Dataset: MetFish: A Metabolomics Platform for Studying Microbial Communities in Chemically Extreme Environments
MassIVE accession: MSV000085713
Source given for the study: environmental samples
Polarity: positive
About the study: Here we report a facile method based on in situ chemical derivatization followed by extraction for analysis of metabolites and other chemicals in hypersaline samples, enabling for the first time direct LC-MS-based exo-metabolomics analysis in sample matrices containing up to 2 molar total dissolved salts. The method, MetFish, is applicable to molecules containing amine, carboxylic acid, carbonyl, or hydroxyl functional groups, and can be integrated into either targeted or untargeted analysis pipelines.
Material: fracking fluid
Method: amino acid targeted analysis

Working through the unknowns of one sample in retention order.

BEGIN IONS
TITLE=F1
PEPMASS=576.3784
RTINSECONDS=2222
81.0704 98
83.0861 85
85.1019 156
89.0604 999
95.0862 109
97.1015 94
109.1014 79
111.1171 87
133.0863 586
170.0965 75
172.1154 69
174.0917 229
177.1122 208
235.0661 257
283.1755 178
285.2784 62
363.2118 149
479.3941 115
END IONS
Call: Low-mass fragments fit 111.1171 C8H15+, 109.1014 C8H13+, 97.1015 C7H13+, 95.0862 C7H11+, 89.0604 C4H9O2+, 85.1019 C6H13+, 83.0861 C6H11+, 81.0704 C6H9+. Commonly read as 89.0604 (polyethylene glycol unit), though other structures fit.

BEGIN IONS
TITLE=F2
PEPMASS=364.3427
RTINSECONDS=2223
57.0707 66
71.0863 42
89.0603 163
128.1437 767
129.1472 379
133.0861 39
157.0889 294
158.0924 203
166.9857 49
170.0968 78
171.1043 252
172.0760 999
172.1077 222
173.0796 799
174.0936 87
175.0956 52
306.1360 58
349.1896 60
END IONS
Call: Best ion formula, uncertain: C20H46NO4+. The call may need more than this one scan.

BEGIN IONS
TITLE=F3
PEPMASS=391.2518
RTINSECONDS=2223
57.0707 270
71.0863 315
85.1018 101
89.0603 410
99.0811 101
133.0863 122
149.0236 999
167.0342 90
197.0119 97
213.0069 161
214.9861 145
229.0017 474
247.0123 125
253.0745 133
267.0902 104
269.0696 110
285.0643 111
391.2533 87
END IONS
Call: Low-mass fragments fit 99.0811 C6H11O+, 89.0603 C4H9O2+, 85.1018 C6H13+, 71.0863 C5H11+, 57.0707 C4H9+. Commonly read as 89.0603 (polyethylene glycol unit), though other structures fit.

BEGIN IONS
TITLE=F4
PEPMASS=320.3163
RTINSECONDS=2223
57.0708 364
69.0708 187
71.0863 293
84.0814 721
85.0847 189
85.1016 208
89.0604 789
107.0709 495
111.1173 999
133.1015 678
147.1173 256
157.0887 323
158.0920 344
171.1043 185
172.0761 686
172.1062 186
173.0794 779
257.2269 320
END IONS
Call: Low-mass fragments fit 111.1173 C8H15+, 107.0709 C4H11O3+, 89.0604 C4H9O2+, 85.1016 C6H13+, 84.0814 C5H10N+, 71.0863 C5H11+, 69.0708 C5H9+, 57.0708 C4H9+. Commonly read as 89.0604 (polyethylene glycol unit), 84.0814 (lysine or pipecolate immonium), though other structures fit.

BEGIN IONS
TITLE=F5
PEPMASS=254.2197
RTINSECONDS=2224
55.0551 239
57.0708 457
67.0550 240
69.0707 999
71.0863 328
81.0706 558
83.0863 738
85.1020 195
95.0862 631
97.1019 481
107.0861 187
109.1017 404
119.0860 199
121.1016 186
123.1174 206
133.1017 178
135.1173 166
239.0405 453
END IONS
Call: Low-mass fragments fit 85.1020 C6H13+, 71.0863 C5H11+, 57.0708 C4H9+.

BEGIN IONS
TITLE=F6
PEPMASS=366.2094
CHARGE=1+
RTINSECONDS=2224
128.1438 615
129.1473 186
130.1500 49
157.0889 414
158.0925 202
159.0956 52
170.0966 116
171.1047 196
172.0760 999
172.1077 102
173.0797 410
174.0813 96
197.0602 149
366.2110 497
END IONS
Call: Low-mass fragments fit 128.1438 C8H18N+.

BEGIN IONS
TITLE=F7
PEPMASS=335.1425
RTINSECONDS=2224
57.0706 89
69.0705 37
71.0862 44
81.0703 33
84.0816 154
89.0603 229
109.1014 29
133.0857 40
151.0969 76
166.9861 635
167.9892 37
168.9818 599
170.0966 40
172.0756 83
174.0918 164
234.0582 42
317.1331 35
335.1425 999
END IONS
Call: Probably not a sample metabolite as such: calcium adduct ion, CaC11H27N4O3S+. Estimated probability 0.53.

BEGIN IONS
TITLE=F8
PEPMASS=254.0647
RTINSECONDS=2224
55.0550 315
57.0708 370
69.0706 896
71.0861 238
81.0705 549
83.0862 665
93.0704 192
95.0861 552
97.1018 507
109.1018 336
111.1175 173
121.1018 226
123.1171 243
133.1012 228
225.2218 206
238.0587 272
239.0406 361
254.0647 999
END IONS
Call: Low-mass fragments fit 95.0861 C7H11+, 93.0704 C7H9+, 81.0705 C6H9+, 71.0861 C5H11+, 69.0706 C5H9+, 57.0708 C4H9+, 55.0550 C4H7+. Candidate ion formulas, none certain: C15H12NOS+ (score 0.11, explains 60%).

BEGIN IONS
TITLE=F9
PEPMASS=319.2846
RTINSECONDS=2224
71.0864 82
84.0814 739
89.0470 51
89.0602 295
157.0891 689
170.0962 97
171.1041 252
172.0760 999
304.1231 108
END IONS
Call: Low-mass fragments fit 89.0602 C4H9O2+, 84.0814 C5H10N+, 71.0864 C5H11+. Commonly read as 89.0602 (polyethylene glycol unit), 84.0814 (lysine or pipecolate immonium), though other structures fit.

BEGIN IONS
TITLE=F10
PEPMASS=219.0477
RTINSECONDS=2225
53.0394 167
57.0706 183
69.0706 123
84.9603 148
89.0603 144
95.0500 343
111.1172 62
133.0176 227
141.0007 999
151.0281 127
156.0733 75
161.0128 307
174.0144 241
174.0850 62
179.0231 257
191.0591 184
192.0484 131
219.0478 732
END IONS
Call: Tentatively Diphenylsulfone, O=S(=O)(c1ccccc1)c1ccccc1 or a related isomer (C12H10O2S, [M+H]+).

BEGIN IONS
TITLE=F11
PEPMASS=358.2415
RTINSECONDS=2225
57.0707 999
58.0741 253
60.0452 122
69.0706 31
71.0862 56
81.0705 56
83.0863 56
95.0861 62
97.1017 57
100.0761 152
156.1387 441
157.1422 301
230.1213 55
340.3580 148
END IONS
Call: Low-mass fragments fit 100.0761 C5H10NO+, 97.1017 C7H13+, 95.0861 C7H11+, 83.0863 C6H11+, 81.0705 C6H9+, 71.0862 C5H11+, 60.0452 C2H6NO+, 57.0707 C4H9+.

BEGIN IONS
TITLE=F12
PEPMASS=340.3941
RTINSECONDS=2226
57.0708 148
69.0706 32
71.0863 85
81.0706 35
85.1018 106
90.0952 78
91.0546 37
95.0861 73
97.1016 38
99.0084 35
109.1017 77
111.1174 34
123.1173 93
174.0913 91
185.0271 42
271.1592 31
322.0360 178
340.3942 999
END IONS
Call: Best ion formula, uncertain: C23H50N+.

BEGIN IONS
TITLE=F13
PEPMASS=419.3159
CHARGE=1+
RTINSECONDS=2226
57.0708 472 C4H9+
71.0864 745 C5H11+
85.1020 422 C6H13+
116.0531 76
149.0236 999 C8H5O3+
151.1143 52
159.0444 60 C10H7O2+
172.1158 76
190.8226 61
202.0683 385
203.0751 78
216.0998 56
289.9908 62
340.1575 347
355.1806 76
404.1184 336
405.1224 77
END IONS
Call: Best ion formula, uncertain: C26H43O4+. The call may need more than this one scan. Estimated probability 0.65.

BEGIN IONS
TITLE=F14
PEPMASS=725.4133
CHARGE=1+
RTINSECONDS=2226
128.1437 127 C8H18N+
157.0889 80
171.1047 53
172.0760 155 C11H10NO+
363.2107 999 C20H31N2O2S+
364.2139 115
END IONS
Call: Best ion formula, uncertain: C40H61N4O4S2+. Estimated probability 0.64.

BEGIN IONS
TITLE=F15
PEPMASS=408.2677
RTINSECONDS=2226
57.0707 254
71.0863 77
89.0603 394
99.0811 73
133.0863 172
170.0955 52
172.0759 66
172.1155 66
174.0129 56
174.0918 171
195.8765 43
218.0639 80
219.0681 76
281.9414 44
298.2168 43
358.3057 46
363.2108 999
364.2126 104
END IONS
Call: Neutral losses: C2H7N to 363.2108. Low-mass fragments fit 99.0811 C6H11O+, 89.0603 C4H9O2+, 71.0863 C5H11+, 57.0707 C4H9+. Commonly read as 89.0603 (polyethylene glycol unit), though other structures fit.

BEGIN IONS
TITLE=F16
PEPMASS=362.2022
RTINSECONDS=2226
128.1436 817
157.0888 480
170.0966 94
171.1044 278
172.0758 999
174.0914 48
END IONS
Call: Low-mass fragments fit 128.1436 C8H18N+.

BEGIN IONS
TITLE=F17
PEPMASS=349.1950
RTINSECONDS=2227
57.0708 49 C4H9+
70.0659 46 C4H8N+
89.0605 81
128.1438 438 C8H18N+
129.1470 53
156.0811 59 C11H10N+
157.0890 330 C11H11N+•
158.0605 54 C10H8NO+
158.0923 43
160.0763 50 C10H10NO+
170.0970 62
172.0760 999 C11H10NO+
173.0798 212
174.0921 104
179.9942 44
181.9899 50
223.0065 40
349.1946 186 C19H29N2O2S+ precursor
END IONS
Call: Best ion formula, uncertain: C19H29N2O2S+. Estimated probability 0.53.
Ranked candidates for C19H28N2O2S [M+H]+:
- CCCCC(CC)NSc1cc(-c2c(C)noc2C)ccc1OC: 0.10
- other: 0.90

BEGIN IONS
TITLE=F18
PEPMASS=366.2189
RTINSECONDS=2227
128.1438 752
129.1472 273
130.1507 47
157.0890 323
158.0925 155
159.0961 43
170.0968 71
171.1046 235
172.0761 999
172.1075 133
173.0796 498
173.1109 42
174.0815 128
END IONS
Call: Low-mass fragments fit 128.1438 C8H18N+.

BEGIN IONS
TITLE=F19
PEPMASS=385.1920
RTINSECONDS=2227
57.0708 298 C4H9+
71.0864 231 C5H11+
81.0707 98 C6H9+
85.1019 190 C6H13+
89.0604 482
95.0860 112 C7H11+
97.1018 86 C7H13+
101.0605 107 C5H9O2+
107.0709 999
108.0742 174
109.1015 92 C8H13+
111.0445 82 C6H7O2+
119.0862 91 C9H11+
172.1158 91 C9H18NS+
219.1748 151 C15H23O+
309.1747 88
324.3264 205
385.1928 168 C20H30N2NaO2S+ precursor
END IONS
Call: Likely formula C20H30N2O2S ([M+Na]+, ion C20H30N2NaO2S+). This ion alone may not settle the call. Estimated probability 0.75.

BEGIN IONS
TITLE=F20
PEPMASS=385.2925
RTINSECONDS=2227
57.0708 378 C4H9+
60.0451 111
69.0705 111 C5H9+
71.0863 264 C5H11+
81.0705 96 C6H9+
85.1017 139 C6H13+
89.0604 440
95.0864 166 C7H11+
101.0604 126 C5H9O2+
107.0708 982 C4H11O3+
108.0743 152
109.1015 152 C8H13+
111.0446 124 C6H7O2+
119.0859 121 C9H11+
123.1171 91 C9H15+
219.1750 220
324.3261 219
385.2932 999 C20H42NaO5+ precursor
END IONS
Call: Tentatively 3,6,9,12-Tetraoxatetracosan-1-ol, CCCCCCCCCCCCOCCOCCOCCOCCO or a related isomer (C20H42O5, [M+Na]+). This ion alone may not settle the call. Estimated probability 0.67.

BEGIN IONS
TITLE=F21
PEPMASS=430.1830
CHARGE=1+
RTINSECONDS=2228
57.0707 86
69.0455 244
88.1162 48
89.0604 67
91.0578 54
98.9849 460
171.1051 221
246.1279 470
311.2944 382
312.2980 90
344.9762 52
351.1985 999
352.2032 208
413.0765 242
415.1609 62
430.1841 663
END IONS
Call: Low-mass fragments fit 89.0604 C4H9O2+, 69.0455 C3H5N2+, 57.0707 C4H9+.

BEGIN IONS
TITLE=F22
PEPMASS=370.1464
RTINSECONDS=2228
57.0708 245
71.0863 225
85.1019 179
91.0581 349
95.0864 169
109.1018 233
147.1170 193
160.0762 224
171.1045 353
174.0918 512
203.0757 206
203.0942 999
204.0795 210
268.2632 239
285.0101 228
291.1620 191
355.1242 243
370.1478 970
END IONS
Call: Low-mass fragments fit 147.1170 C11H15+, 109.1018 C8H13+, 95.0864 C7H11+, 85.1019 C6H13+, 71.0863 C5H11+, 57.0708 C4H9+.

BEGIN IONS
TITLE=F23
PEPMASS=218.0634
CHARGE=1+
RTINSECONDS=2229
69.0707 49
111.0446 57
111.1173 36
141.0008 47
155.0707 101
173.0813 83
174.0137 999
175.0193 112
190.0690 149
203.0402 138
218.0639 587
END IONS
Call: Neutral losses: CO to 190.0690. Candidate ion formulas, none certain: C12H12NOS+ (score 0.78, explains 54%). The first would be C12H11NOS as [M+H]+.

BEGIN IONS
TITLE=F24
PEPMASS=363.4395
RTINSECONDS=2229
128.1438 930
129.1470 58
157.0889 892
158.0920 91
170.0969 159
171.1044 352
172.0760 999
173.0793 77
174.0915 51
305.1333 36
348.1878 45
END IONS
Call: Low-mass fragments fit 128.1438 C8H18N+.

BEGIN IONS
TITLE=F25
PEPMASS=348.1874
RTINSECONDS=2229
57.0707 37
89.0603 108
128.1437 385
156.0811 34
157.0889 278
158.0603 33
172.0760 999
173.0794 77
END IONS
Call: Low-mass fragments fit 128.1437 C8H18N+, 89.0603 C4H9O2+.
